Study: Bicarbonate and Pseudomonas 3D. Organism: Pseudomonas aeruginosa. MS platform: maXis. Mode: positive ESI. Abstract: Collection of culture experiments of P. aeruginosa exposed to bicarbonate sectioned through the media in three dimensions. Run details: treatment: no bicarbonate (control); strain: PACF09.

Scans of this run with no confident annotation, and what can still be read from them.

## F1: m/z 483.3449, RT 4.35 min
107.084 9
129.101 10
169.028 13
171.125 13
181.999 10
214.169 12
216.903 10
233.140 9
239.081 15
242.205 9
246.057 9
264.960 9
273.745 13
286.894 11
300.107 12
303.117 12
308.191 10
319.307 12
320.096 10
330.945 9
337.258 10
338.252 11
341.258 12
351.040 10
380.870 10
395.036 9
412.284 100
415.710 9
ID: Tentatively glycocholic acid, CC(CCC(=O)NCC(=O)O)C1CCC2C3C(O)CC4CC(O)CCC4(C)C3CC(O)C12C or a related isomer (C26H43NO6, [M+NH4]+).
Structure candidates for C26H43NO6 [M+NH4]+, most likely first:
0.15 glycocholic acid, CC(CCC(=O)NCC(=O)O)C1CCC2C3C(O)CC4CC(O)CCC4(C)C3CC(O)C12C
0.06 glycohyocholic acid, CC(CCC(=O)NCC(=O)O)C1CCC2C3C(O)C(O)C4CC(O)CCC4(C)C3CCC12C
0.05 CC(CCC(=O)NCC(=O)O)C1CCC2C3CC(O)C4CC(O)CCC4(C)C3CC(O)C12C
0.04 CC(CCC(=O)NCC(=O)O)C1CCC2C3(O)CCC4CC(O)CCC4(C)C3CC(O)C12C
0.70 none of these
Peaks:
412.284: C26H38NO3+ (loss of H9NO3)
338.252: C16H36NO6+
337.258: C17H37O6+
129.101: C6H13N2O+
107.084: C8H11+

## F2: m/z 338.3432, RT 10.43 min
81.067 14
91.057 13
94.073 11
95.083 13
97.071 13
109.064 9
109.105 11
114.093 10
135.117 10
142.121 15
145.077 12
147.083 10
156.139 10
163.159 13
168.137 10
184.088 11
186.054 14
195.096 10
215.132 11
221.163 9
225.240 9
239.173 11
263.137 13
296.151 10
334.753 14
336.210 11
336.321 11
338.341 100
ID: Tentative composition C22H44NO+. This spectrum alone may not be enough to confirm it. Much of the strong signal is not assigned to this ion.

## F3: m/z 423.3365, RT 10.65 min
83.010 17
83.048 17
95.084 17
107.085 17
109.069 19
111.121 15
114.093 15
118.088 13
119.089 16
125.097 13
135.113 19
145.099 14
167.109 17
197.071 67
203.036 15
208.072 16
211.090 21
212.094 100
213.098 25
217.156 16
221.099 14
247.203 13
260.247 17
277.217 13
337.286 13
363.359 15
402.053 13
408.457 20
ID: Fragments with one fitting formula: 125.097 C8H13O+.

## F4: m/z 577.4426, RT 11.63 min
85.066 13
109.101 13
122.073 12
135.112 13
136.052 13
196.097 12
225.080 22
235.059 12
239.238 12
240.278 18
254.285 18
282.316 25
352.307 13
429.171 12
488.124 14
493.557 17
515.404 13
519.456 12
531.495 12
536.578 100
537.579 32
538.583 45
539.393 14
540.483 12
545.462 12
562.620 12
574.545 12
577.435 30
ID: Fragments with one fitting formula: 135.112 C5H15N2O2+, 109.101 C8H13+, 85.066 C5H9O+.

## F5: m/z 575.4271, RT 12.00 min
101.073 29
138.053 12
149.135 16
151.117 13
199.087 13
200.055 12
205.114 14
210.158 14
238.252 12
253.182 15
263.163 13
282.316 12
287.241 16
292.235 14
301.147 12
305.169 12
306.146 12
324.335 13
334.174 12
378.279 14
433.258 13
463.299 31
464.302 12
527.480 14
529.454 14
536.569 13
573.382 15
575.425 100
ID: Tentative composition C33H60NaO6+. Another ion of the same compound would help confirm this.
